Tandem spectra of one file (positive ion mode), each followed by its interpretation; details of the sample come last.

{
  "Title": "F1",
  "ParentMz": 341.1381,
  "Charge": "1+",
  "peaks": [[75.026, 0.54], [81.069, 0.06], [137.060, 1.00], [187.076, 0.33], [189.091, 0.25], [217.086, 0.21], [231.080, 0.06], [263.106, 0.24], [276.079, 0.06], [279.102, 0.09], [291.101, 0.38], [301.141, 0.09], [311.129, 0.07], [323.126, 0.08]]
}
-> [M+H-H2O]+ of C20H22O6; a weak lead is pinoresinol, COc1cc(C2OCC3C(c4ccc(O)c(OC)c4)OCC23)ccc1O or something close to it. Likely class: Furanoid lignans. Observed at 11.0 min.
Annotated peaks: 323.126 C20H19O4+; 311.129 C19H19O4+; 291.101 C19H15O3+; 279.102 C18H15O3+; 263.106 C18H15O2+; 231.080 C17H11O+; 217.086 C13H13O3+; 189.091 C12H13O2+; 187.076 C12H11O2+; 137.060 C8H9O2+; 81.069 C6H9+
Candidates for C20H22O6 [M+H-H2O]+, with the chance of each: 19% pinoresinol, COc1cc(C2OCC3C(c4ccc(O)c(OC)c4)OCC23)ccc1O; 6% COc1cc(C2c3cc(O)c(OC)cc3CC3C(O)OCC23)ccc1O; 75% other

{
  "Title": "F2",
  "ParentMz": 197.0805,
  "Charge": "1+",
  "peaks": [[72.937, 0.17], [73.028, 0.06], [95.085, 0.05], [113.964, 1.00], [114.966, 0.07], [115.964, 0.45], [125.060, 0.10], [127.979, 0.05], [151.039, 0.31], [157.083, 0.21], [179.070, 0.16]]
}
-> Ion C10H13O4+, likely [M+H]+ of C10H12O4; structure open. Much of the strong signal is not assigned to this ion. Observed at 11.2 min.

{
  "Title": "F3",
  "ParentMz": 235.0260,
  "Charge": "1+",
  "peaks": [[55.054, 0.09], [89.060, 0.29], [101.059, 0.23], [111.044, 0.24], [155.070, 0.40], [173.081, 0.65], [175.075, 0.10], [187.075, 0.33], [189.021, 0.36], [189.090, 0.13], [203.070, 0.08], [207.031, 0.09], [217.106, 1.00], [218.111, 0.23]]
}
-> Mass differences fit CH2O2 to 189.021, SO3 to 155.070. Low-mass fragments fit 89.060 C4H9O2+, 55.054 C4H7+. Commonly read as 89.060 (polyethylene glycol unit), though other structures fit. No formula scored well. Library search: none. Observed at 11.0 min.

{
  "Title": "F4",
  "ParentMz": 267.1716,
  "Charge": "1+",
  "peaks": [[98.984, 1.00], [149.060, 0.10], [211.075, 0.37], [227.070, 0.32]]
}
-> Best ion formula, uncertain: C12H28O4P+. Observed at 10.8 min.
Annotated peaks: 98.984 H4O4P+

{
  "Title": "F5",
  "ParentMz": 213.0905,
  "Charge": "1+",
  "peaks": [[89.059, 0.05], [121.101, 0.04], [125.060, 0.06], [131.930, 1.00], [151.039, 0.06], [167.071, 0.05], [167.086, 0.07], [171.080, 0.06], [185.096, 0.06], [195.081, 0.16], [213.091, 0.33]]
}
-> Best ion formula, uncertain: C14H13O2+. Observed at 11.0 min.

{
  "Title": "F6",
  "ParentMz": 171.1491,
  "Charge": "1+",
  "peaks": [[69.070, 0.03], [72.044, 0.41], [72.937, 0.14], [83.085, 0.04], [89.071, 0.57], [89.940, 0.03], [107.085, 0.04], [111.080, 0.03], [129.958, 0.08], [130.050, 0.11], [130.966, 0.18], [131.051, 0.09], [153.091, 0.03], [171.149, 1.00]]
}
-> Tentatively 3-Cyclohexyl-1,1-dimethylurea, CN(C)C(=O)NC1CCCCC1 (C9H18N2O, [M+H]+). Observed at 11.0 min.
Annotated peaks: 171.149 C9H19N2O+ (precursor); 111.080 C7H11O+; 107.085 C8H11+; 89.071 C3H9N2O+; 83.085 C6H11+; 72.044 C3H6NO+; 69.070 C5H9+
Candidates for C9H18N2O [M+H]+, with the chance of each: 51% 3-Cyclohexyl-1,1-dimethylurea, CN(C)C(=O)NC1CCCCC1; 49% other

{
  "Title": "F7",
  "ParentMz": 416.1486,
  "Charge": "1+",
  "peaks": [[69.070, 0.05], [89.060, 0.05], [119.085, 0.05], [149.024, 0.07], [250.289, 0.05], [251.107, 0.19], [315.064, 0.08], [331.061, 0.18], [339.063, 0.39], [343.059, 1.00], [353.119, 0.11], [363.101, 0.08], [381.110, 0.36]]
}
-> Best ion formula, uncertain: C25H22NO5+. Observed at 11.0 min.
Annotated peaks: 381.110 C25H17O4+; 363.101 C25H15O3+; 353.119 C24H17O3+; 343.059 C21H11O5+; 331.061 C20H11O5+; 315.064 C20H11O4+; 251.107 C17H15O2+; 149.024 C8H5O3+; 119.085 C9H11+; 69.070 C5H9+

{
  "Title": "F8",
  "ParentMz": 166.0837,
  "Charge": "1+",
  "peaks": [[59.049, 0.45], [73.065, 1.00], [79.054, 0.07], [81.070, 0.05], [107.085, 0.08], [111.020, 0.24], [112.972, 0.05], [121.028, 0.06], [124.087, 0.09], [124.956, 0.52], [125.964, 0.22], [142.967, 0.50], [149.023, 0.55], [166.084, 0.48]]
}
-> Low-mass fragments fit 81.070 C6H9+, 59.049 C3H7O+. No formula scored well. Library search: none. Observed at 11.2 min.

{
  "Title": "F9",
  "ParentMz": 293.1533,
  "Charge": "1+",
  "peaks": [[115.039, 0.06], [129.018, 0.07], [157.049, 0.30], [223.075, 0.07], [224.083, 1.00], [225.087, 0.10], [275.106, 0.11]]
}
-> Low-mass fragments fit 115.039 C5H7O3+. Ranked ion formulas (unconfirmed): C12H25N2O4S+ (score 0.15, explains 76%). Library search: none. Observed at 10.9 min.

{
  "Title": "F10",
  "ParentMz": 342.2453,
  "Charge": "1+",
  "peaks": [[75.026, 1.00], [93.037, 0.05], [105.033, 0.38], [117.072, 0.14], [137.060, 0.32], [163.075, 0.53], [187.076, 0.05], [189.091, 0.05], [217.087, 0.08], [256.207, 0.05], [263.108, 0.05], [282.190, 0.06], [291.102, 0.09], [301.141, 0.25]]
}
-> Ranked ion formulas (unconfirmed): C19H36NO2S+ (score 0.67, explains 64%). The first would be C19H35NO2S as [M+H]+. Under C19H36NO2S+: fragments: 282.190 C16H28NOS+, 163.075 C10H11O2+, 137.060 C8H9O2+, 117.072 C6H13S+, 105.033 C7H5O+, 93.037 C3H9OS+, 75.026 C3H7S+. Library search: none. Observed at 11.1 min.

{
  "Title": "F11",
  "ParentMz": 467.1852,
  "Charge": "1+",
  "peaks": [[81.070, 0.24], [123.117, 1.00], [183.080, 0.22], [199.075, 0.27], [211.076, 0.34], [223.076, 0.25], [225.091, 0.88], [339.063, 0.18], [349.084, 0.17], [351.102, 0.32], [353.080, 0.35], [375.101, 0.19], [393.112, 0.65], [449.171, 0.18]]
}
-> Best ion formula, uncertain: C30H27O5+. Observed at 11.1 min.
Annotated peaks: 449.171 C30H25O4+; 393.112 C26H17O4+; 353.080 C23H13O4+; 351.102 C24H15O3+; 349.084 C24H13O3+; 225.091 C15H13O2+; 223.076 C15H11O2+; 211.076 C14H11O2+; 199.075 C13H11O2+; 183.080 C13H11O+; 123.117 C9H15+; 81.070 C6H9+

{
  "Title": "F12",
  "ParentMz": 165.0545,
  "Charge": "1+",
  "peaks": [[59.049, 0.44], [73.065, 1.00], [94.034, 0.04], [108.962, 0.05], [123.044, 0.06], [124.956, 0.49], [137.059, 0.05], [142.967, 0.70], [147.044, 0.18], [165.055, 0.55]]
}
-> Best ion formula, uncertain: C9H9O3+. Observed at 10.8 min.

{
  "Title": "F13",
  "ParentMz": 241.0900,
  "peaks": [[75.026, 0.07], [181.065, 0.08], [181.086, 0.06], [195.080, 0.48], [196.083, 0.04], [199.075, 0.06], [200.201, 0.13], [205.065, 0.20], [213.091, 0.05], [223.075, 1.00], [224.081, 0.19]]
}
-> Probably not a sample metabolite as such: calcium adduct ion, CaC14H17O+. Observed at 11.2 min.

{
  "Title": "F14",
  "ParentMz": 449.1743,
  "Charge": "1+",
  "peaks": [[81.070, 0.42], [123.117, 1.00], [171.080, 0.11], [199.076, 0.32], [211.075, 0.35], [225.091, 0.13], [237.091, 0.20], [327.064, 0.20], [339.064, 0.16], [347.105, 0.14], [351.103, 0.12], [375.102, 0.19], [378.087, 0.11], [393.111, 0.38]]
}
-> Mass differences fit C4H8 to 393.111. Ranked ion formulas (unconfirmed): C30H25O4+ (score 0.57, explains 100%); C22H29N2O6S+ (score 0.28, explains 100%). Under C30H25O4+: fragments: 393.111 C26H17O4+, 375.102 C26H15O3+, 351.103 C24H15O3+, 347.105 C25H15O2+, 327.064 C21H11O4+, 237.091 C16H13O2+, 225.091 C15H13O2+, 211.075 C14H11O2+, 199.076 C13H11O2+, 171.080 C12H11O+, 81.070 C6H9+. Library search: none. Observed at 11.2 min.

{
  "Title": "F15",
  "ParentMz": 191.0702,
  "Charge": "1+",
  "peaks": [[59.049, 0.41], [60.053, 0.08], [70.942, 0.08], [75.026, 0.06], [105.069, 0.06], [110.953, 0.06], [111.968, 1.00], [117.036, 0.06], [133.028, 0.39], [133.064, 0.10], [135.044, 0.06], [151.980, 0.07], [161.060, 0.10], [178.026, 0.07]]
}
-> Best ion formula, uncertain: C11H11O3+. Much of the strong signal is not assigned to this ion. Observed at 10.8 min.

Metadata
Organisms in the study include: Bacteria, Fungi
Instrument: Q Exactive Plus
Method: reverse phase LC-MS/MS, Q Exactive Plus
Extract: 50% methanol soak
Material: wood shavings extract
Dataset: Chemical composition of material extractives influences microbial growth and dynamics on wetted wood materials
